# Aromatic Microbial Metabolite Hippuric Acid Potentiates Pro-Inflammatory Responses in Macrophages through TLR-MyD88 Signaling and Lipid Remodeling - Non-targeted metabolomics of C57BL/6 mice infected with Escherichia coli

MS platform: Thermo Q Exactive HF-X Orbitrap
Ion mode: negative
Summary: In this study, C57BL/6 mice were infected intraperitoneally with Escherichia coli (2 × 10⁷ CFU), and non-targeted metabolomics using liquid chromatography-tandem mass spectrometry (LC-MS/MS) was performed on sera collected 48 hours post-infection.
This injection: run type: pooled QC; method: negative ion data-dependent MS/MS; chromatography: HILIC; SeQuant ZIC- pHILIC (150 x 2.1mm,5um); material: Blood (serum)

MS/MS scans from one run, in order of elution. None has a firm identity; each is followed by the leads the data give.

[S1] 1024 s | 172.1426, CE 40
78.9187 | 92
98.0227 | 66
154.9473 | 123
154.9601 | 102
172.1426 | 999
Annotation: Ion formula probably C10H19O2-. The selected precursor is its M+1 isotope peak.

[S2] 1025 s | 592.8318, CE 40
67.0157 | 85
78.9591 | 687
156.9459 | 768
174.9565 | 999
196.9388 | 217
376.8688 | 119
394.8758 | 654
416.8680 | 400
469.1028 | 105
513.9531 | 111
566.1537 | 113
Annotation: Likely inorganic or metal-containing ion. (p = 0.80)

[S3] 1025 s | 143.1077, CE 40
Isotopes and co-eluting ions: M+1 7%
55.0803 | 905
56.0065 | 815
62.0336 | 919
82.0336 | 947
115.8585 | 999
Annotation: Ion formula probably C8H15O2-. Some main peaks are unassigned, so the spectrum may be mixed.

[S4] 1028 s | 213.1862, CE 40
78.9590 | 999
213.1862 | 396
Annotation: Ion formula probably C13H25O2-. Some main peaks are unassigned, so the spectrum may be mixed. The spectrum may be mixed.

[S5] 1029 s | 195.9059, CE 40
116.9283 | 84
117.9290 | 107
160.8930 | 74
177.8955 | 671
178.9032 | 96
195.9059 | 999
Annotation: Likely inorganic or metal-containing ion. (p = 0.80)

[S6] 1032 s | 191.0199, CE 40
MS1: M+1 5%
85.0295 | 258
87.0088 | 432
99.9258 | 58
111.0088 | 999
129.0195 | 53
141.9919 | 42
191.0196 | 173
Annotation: Likely Citric acid, O=C(O)CC(O)(CC(=O)O)C(=O)O or a close isomer (C6H8O7, [M-H]-). Likely class: Carboxylic acids and derivatives. (p = 0.83).
Ranked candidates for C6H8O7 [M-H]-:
Citric acid, O=C(O)CC(O)(CC(=O)O)C(=O)O 0.47
not listed 0.53
Peak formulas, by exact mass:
85.0295 C4H5O2- (loss of C2H2O5)
87.0088 C3H3O3- (loss of C3H4O4)
111.0088 C5H3O3- (loss of CH4O4)
129.0195 C5H5O4- (loss of CH2O3)
191.0196 C6H7O7- (precursor)

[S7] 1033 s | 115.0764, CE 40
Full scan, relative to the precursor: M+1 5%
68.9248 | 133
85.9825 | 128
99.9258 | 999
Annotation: The ion is C6H11O2-. Some main peaks are unassigned, so the spectrum may be mixed.

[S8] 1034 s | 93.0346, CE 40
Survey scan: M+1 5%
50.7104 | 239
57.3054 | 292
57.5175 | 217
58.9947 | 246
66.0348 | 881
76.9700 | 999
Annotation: Ion formula probably C6H5O-. Some main peaks are unassigned, so the spectrum may be mixed.
